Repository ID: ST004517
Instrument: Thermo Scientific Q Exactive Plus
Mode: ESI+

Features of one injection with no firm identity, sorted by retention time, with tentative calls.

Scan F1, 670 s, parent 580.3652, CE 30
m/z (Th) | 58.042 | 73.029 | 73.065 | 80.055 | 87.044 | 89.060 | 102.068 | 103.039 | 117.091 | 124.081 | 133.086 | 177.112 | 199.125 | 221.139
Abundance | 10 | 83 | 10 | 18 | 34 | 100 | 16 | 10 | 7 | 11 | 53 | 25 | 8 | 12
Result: By mass alone: 117.091 C6H13O2+, 103.039 C4H7O3+, 89.060 C4H9O2+, 87.044 C4H7O2+, 73.065 C4H9O+, 73.029 C3H5O2+. Often a marker: 89.060 (polyethylene glycol unit); isomers are possible. No formula scored well. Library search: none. The spectrum may be mixed.

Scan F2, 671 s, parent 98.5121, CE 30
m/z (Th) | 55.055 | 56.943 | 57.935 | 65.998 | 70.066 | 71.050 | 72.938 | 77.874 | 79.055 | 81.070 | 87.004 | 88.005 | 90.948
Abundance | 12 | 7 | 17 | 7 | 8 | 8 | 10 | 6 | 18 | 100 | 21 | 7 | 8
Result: No formula scored well. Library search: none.

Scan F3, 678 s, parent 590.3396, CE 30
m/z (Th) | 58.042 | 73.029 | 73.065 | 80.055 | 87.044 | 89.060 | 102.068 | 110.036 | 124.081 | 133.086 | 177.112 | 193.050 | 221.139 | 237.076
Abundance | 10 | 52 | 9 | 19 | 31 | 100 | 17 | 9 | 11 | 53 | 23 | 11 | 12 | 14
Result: By mass alone: 89.060 C4H9O2+, 87.044 C4H7O2+, 73.065 C4H9O+, 73.029 C3H5O2+. Often a marker: 89.060 (polyethylene glycol unit); isomers are possible. No formula scored well. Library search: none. The spectrum may be mixed.

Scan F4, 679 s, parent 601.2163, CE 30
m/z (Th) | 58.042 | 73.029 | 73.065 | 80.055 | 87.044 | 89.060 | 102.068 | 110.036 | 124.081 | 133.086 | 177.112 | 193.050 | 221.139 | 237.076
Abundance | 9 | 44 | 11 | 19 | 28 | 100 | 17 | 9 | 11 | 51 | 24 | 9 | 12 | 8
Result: By mass alone: 89.060 C4H9O2+, 87.044 C4H7O2+, 73.065 C4H9O+, 73.029 C3H5O2+. Often a marker: 89.060 (polyethylene glycol unit); isomers are possible. No formula scored well. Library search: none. The spectrum may be mixed.

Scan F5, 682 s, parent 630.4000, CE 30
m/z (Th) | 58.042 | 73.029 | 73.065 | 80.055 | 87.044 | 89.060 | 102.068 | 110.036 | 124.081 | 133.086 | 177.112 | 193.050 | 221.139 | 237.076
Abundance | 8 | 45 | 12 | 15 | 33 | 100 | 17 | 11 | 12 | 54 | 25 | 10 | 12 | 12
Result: Candidate ion formulas, none certain: C36H56NO8+ (81% of fragment height). Assuming C36H56NO8+: fragment formulas: 237.076 C12H13O5+, 193.050 C10H9O4+, 87.044 C4H7O2+, 73.065 C4H9O+, 73.029 C3H5O2+. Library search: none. The spectrum may be mixed.

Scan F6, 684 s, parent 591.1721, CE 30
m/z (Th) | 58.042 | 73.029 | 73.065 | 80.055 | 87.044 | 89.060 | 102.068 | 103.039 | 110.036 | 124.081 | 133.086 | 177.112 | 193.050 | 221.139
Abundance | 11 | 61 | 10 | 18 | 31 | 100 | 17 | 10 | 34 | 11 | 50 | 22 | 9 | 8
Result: Candidate ion formulas, none certain: C28H31O14+ (81% of fragment height). The first would be C28H30O14 as [M+H]+. Assuming C28H31O14+: main product ions: 221.139 C10H21O5+, 193.050 C10H9O4+, 177.112 C8H17O4+, 103.039 C4H7O3+, 89.060 C4H9O2+, 87.044 C4H7O2+, 73.065 C4H9O+, 73.029 C3H5O2+. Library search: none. The spectrum may be mixed.

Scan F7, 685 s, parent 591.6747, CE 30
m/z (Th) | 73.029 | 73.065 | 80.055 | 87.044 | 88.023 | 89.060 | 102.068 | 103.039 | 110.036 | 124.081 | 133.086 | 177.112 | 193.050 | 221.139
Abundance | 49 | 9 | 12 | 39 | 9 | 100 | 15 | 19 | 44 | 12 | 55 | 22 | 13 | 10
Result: By mass alone: 103.039 C4H7O3+, 89.060 C4H9O2+, 87.044 C4H7O2+, 73.065 C4H9O+, 73.029 C3H5O2+. Often a marker: 89.060 (polyethylene glycol unit); isomers are possible. No formula scored well. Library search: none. The spectrum may be mixed.

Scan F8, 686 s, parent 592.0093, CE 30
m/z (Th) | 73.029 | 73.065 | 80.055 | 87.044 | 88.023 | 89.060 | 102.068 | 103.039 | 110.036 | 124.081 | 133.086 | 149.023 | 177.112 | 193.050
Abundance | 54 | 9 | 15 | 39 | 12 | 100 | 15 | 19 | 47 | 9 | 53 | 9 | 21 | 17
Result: By mass alone: 103.039 C4H7O3+, 89.060 C4H9O2+, 87.044 C4H7O2+, 73.065 C4H9O+, 73.029 C3H5O2+. Often a marker: 89.060 (polyethylene glycol unit); isomers are possible. No formula scored well. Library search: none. The spectrum may be mixed.

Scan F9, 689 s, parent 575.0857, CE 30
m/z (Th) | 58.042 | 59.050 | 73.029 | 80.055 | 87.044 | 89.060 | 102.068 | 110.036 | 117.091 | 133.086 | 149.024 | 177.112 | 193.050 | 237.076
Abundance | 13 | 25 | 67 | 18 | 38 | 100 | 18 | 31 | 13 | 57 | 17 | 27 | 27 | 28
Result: By mass alone: 117.091 C6H13O2+, 89.060 C4H9O2+, 87.044 C4H7O2+, 73.029 C3H5O2+. Often a marker: 89.060 (polyethylene glycol unit); isomers are possible. Candidate ion formulas, none certain: C15H28O21P+ (80% of fragment height); C20H24NaO18+ (80% of fragment height); C26H23O13S+ (80% of fragment height). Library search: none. The spectrum may be mixed.

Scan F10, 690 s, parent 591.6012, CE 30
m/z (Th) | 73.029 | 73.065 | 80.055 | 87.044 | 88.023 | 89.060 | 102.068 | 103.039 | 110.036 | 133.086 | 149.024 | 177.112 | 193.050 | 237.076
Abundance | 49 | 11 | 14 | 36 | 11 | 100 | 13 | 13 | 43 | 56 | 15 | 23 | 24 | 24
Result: By mass alone: 103.039 C4H7O3+, 89.060 C4H9O2+, 87.044 C4H7O2+, 73.065 C4H9O+, 73.029 C3H5O2+. Often a marker: 89.060 (polyethylene glycol unit); isomers are possible. No formula scored well. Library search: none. The spectrum may be mixed.

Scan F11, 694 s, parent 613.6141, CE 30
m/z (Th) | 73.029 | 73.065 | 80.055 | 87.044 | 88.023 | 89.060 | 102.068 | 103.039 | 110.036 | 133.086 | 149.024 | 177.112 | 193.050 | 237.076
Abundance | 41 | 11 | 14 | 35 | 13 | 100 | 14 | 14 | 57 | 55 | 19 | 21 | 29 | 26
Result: By mass alone: 103.039 C4H7O3+, 89.060 C4H9O2+, 87.044 C4H7O2+, 73.065 C4H9O+, 73.029 C3H5O2+. Often a marker: 89.060 (polyethylene glycol unit); isomers are possible. No formula scored well. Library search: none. The spectrum may be mixed.

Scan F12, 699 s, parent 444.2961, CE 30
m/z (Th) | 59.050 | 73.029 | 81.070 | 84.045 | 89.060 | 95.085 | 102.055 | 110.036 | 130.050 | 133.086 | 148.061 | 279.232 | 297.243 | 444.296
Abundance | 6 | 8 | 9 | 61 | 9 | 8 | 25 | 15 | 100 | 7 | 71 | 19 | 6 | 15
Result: Tentatively 2-(17-carboxyheptadecanoylamino)pentanedioic acid, O=C(O)CCCCCCCCCCCCCCCCC(=O)NC(CCC(=O)O)C(=O)O or a related isomer (C23H41NO7, [M+H]+). Class: Carboxylic acids and derivatives. Confidence 0.52.
Annotated peaks: 444.296: C23H42NO7+ (precursor); 297.243: C18H33O3+; 279.232: C18H31O2+; 148.061: C5H10NO4+; 130.050: C5H8NO3+; 110.036: C6H6O2+•; 102.055: C4H8NO2+; 95.085: C7H11+; 89.060: C4H9O2+; 84.045: C4H6NO+; 81.070: C6H9+; 73.029: C3H5O2+; 59.050: C3H7O+
Possible structures for C23H41NO7 [M+H]+ (probability): 0.17 2-(17-carboxyheptadecanoylamino)pentanedioic acid, O=C(O)CCCCCCCCCCCCCCCCC(=O)NC(CCC(=O)O)C(=O)O; 0.05 O=C(O)CCC(NC(=O)CCCCCCCC1OC1CCCCCCCCO)C(=O)O (in silico); 0.04 CCCCCCC(O)CC1OC1CCCCCCCC(=O)NC(CCC(=O)O)C(=O)O (in silico); 0.74 none of these

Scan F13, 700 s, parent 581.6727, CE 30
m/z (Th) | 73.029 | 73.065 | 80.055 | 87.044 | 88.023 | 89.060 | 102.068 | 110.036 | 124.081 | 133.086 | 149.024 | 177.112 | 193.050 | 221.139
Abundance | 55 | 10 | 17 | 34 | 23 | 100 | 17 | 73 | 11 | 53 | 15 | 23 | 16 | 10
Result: By mass alone: 89.060 C4H9O2+, 87.044 C4H7O2+, 73.065 C4H9O+, 73.029 C3H5O2+. Often a marker: 89.060 (polyethylene glycol unit); isomers are possible. No formula scored well. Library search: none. The spectrum may be mixed.

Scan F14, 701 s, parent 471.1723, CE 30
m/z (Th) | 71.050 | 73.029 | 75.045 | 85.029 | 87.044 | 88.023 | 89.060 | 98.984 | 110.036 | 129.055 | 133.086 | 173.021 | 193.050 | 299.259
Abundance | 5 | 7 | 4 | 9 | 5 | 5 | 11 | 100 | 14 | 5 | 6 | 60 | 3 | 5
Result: By mass alone: 89.060 C4H9O2+, 87.044 C4H7O2+, 85.029 C4H5O2+, 73.029 C3H5O2+. No formula scored well. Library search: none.

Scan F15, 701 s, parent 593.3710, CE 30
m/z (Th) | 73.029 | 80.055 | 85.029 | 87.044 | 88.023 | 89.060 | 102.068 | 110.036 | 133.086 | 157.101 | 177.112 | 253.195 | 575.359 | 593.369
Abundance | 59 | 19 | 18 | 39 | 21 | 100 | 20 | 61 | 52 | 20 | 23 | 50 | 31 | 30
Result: By mass alone: 157.101 C12H13+, 89.060 C4H9O2+, 87.044 C4H7O2+, 85.029 C4H5O2+, 73.029 C3H5O2+. Often a marker: 89.060 (polyethylene glycol unit); isomers are possible. No formula scored well. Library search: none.

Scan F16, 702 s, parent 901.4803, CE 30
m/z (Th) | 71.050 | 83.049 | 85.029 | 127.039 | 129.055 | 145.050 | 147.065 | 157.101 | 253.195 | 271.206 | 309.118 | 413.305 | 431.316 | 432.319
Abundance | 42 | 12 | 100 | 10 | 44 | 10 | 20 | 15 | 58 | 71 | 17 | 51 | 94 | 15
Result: Tentatively CC1OC(OC2C(OC3CCC4(C)C(=CCC5C4CCC4(C)C5CC5OC6(CCC(CO)CO6)C(C)C54)C3)OC(CO)C(OC3OC(CO)C(O)C(O)C3O)C2O)C(O)C(O)C1O or a related isomer (C45H72O18, [M+H]+). Confidence 0.52.
Annotated peaks: 431.316: C27H43O4+; 413.305: C27H41O3+; 309.118: C12H21O9+; 271.206: C19H27O+; 253.195: C19H25+; 157.101: C12H13+; 147.065: C6H11O4+; 145.050: C6H9O4+; 129.055: C6H9O3+; 127.039: C6H7O3+; 85.029: C4H5O2+; 83.049: C5H7O+; 71.050: C4H7O+

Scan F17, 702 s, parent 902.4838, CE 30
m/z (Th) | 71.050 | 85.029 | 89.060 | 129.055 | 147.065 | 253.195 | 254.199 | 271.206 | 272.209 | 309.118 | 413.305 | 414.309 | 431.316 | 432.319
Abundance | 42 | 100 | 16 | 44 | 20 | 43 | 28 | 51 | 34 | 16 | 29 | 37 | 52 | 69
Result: Tentatively CC1OC(OC2C(OC3CCC4(C)C(=CCC5C4CCC4(C)C5CC5OC6(CCC(CO)CO6)C(C)C54)C3)OC(CO)C(OC3OC(CO)C(O)C(O)C3O)C2O)C(O)C(O)C1O or a related isomer (C45H72O18, [M+H]+). What was isolated is the M+1 isotope of that ion. Confidence 0.52.

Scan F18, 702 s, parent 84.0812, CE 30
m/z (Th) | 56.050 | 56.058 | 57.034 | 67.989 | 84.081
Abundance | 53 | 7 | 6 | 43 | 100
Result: Ion formula probably C5H10N+.

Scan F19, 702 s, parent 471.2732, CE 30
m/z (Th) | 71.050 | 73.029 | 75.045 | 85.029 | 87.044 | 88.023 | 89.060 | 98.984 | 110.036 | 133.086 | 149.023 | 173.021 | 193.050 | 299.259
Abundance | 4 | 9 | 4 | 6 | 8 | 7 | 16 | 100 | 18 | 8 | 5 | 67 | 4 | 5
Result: By mass alone: 89.060 C4H9O2+, 87.044 C4H7O2+, 85.029 C4H5O2+, 73.029 C3H5O2+. Often a marker: 89.060 (polyethylene glycol unit); isomers are possible. Candidate ion formulas, none certain: C21H44O9P+ (90% of fragment height). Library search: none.

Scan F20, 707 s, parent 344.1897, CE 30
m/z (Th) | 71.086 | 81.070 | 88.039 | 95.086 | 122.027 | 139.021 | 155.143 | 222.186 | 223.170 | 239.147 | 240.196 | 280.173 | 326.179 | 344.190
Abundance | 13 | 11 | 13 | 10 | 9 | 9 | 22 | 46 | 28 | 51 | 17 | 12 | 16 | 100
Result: Likely formula C17H29NO4S ([M+H]+, ion C17H30NO4S+). Confidence 0.78.
Annotated peaks: 344.190: C17H30NO4S+ (precursor); 326.179: C17H28NO3S+; 280.173: C16H26NOS+; 240.196: C14H26NO2+; 239.147: C14H23OS+; 223.170: C14H23O2+; 222.186: C14H24NO+; 155.143: C10H19O+; 139.021: C7H7OS+; 122.027: C3H8NO2S+; 95.086: C7H11+; 88.039: C3H6NO2+; 81.070: C6H9+; 71.086: C5H11+

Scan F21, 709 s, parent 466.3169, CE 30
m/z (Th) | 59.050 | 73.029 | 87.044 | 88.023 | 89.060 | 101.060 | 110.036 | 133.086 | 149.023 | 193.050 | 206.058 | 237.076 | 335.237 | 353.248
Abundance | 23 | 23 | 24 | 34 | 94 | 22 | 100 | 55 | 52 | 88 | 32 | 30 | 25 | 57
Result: Likely formula C26H40O6 ([M+NH4]+, ion C26H44NO6+). Confidence 0.79.
Annotated peaks: 353.248: C24H33O2+; 335.237: C24H31O+; 237.076: C12H13O5+; 206.058: C11H10O4+•; 193.050: C10H9O4+; 149.023: C8H5O3+; 110.036: C6H6O2+•; 101.060: C5H9O2+; 87.044: C4H7O2+; 73.029: C3H5O2+; 59.050: C3H7O+
Possible structures for C26H40O6 [M+NH4]+ (probability): 0.08 CC(=O)OC1CC2CC(O)CCC2(C)C2CC(=O)C3(C)C(C(C)CCC(=O)O)CCC3C12; 0.03 CC(=O)OC1CC2C(C(=O)CC3CC(O)CCC32C)C2CCC(C(C)CCC(=O)O)C12C (in silico); 0.89 none of these

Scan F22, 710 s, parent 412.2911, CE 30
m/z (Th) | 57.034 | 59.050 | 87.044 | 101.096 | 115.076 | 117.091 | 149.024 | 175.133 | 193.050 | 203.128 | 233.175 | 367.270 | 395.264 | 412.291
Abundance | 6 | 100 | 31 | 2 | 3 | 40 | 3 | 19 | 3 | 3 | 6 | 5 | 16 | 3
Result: Ion formula probably C19H42NO8+. Confidence 0.66.
Annotated peaks: 412.291: C19H42NO8+ (precursor); 395.264: C19H39O8+; 367.270: C18H39O7+; 233.175: C12H25O4+; 175.133: C9H19O3+; 117.091: C6H13O2+; 87.044: C4H7O2+; 59.050: C3H7O+; 57.034: C3H5O+
Possible structures for C19H38O8 [M+NH4]+ (probability): 0.10 CC(COC(C)COC(C)COC(C)COC(C)COC(C)CO)OC=O (in silico); 0.06 CC(O)COC(C)COC(C)COC(C)COC(C)COC(C)COC=O (in silico); 0.84 none of these

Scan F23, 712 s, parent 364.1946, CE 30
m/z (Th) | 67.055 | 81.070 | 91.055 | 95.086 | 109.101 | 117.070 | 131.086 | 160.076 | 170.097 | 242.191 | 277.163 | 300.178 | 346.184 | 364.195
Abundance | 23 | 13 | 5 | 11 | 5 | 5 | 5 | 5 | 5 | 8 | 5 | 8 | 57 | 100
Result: Ion formula probably C20H30NO3S+. Confidence 0.87.
Annotated peaks: 364.195: C20H30NO3S+ (precursor); 346.184: C20H28NO2S+; 300.178: C19H26NS+; 277.163: C17H25OS+; 242.191: C17H24N+; 170.097: C12H12N+; 160.076: C10H10NO+; 131.086: C10H11+; 117.070: C9H9+; 109.101: C8H13+; 95.086: C7H11+; 91.055: C7H7+; 81.070: C6H9+; 67.055: C5H7+

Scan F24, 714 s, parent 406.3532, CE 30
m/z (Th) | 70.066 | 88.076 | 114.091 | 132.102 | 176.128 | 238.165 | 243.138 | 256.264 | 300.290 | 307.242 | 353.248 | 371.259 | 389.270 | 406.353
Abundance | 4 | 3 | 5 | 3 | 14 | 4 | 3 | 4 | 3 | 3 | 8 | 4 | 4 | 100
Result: Likely formula C22H48NO5 ([M]+, ion C22H48NO5+). A better scan would help confirm this. Confidence 0.83.
Annotated peaks: 406.353: C22H48NO5+ (precursor); 300.290: C18H38NO2+; 256.264: C16H34NO+; 238.165: C10H24NO5+; 176.128: C8H18NO3+; 132.102: C6H14NO2+; 114.091: C6H12NO+; 88.076: C4H10NO+; 70.066: C4H8N+
Possible structures (probability): 0.15 CCCCCCCCCCCC[N+](CCO)(CCOCCO)CCOCCO as [M]+ (in silico); 0.05 CCCCCCCCCCCCN(CCO)CCOCCOCCOCCO as [M+H]+; 0.80 none of these

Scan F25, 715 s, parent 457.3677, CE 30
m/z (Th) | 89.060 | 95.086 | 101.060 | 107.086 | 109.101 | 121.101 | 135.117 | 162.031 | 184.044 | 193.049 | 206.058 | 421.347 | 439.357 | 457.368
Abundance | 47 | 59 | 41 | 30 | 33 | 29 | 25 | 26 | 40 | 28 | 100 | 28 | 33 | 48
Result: Likely formula C30H48O3 ([M+H]+, ion C30H49O3+). Confidence 0.90.
Annotated peaks: 457.368: C30H49O3+ (precursor); 439.357: C30H47O2+; 421.347: C30H45O+; 162.031: C9H6O3+•; 135.117: C10H15+; 121.101: C9H13+; 109.101: C8H13+; 107.086: C8H11+; 101.060: C5H9O2+; 95.086: C7H11+

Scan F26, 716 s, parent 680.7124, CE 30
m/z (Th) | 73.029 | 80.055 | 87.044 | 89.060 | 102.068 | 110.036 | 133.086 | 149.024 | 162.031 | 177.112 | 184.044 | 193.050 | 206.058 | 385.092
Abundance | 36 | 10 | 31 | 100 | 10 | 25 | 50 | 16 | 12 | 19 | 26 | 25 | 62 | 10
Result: By mass alone: 89.060 C4H9O2+, 87.044 C4H7O2+, 73.029 C3H5O2+. Often a marker: 89.060 (polyethylene glycol unit); isomers are possible. No formula scored well. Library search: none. The spectrum may be mixed.

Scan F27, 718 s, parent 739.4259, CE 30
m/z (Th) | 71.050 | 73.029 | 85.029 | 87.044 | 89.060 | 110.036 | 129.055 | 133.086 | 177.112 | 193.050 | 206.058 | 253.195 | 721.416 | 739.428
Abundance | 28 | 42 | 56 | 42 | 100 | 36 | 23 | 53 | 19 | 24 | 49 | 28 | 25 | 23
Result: Tentatively CC1OC(OC2C(OC3CCC4(C)C(=CCC5C4CCC4(C)C5CC5OC6(CCC(CO)CO6)C(C)C54)C3)OC(CO)C(O)C2O)C(O)C(O)C1O or a related isomer (C39H62O13, [M+H]+). Class: Steroids and steroid derivatives. Confidence 0.50.
Annotated peaks: 739.428: C39H63O13+ (precursor); 721.416: C39H61O12+; 253.195: C19H25+; 206.058: C11H10O4+•; 193.050: C10H9O4+; 177.112: C8H17O4+; 129.055: C6H9O3+; 110.036: C6H6O2+•; 89.060: C4H9O2+; 87.044: C4H7O2+; 85.029: C4H5O2+; 73.029: C3H5O2+; 71.050: C4H7O+

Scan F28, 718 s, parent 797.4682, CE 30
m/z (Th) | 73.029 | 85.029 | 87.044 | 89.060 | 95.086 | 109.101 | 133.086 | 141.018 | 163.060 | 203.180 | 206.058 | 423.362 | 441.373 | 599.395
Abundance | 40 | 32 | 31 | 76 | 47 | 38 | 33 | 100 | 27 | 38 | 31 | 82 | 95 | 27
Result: Tentatively Soyasaponin III, CC1(C)CC(O)C2(C)CCC3(C)C(=CCC4C5(C)CCC(OC6OC(C(=O)O)C(O)C(O)C6OC6OC(CO)C(O)C(O)C6O)C(C)(CO)C5CCC43C)C2C1 or a related isomer (C42H68O14, [M+H]+). Confidence 0.51.
Annotated peaks: 599.395: C36H55O7+; 441.373: C30H49O2+; 423.362: C30H47O+; 206.058: C11H10O4+•; 203.180: C15H23+; 163.060: C6H11O5+; 141.018: C6H5O4+; 109.101: C8H13+; 95.086: C7H11+; 89.060: C4H9O2+; 87.044: C4H7O2+; 85.029: C4H5O2+; 73.029: C3H5O2+
Possible structures for C42H68O14 [M+H]+ (probability): 0.30 Soyasaponin III, CC1(C)CC(O)C2(C)CCC3(C)C(=CCC4C5(C)CCC(OC6OC(C(=O)O)C(O)C(O)C6OC6OC(CO)C(O)C(O)C6O)C(C)(CO)C5CCC43C)C2C1; 0.10 CC1(C)CC2C3=CCC4C5(C)CCC(OC6OC(C(=O)O)C(O)C(O)C6OC6OC(CO)C(O)C(O)C6O)C(C)(CO)C5CCC4(C)C3(C)CCC2(C)CC1O; 0.05 CC1(C)CCC2(CO)C(O)CC3(C)C(=CCC4C5(C)CCC(OC6OC(C(=O)O)C(O)C(OC7OC(CO)C(O)C(O)C7O)C6O)C(C)(C)C5CCC43C)C2C1; 0.55 none of these

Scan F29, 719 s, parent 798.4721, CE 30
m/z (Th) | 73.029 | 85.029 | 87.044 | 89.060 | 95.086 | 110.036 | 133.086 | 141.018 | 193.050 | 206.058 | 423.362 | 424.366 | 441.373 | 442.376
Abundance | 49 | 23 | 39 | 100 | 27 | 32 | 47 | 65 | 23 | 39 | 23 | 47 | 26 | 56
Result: Tentatively Soyasaponin III, CC1(C)CC(O)C2(C)CCC3(C)C(=CCC4C5(C)CCC(OC6OC(C(=O)O)C(O)C(O)C6OC6OC(CO)C(O)C(O)C6O)C(C)(CO)C5CCC43C)C2C1 or a related isomer (C42H68O14, [M+H]+). What was isolated is the M+1 isotope of that ion. Confidence 0.50.
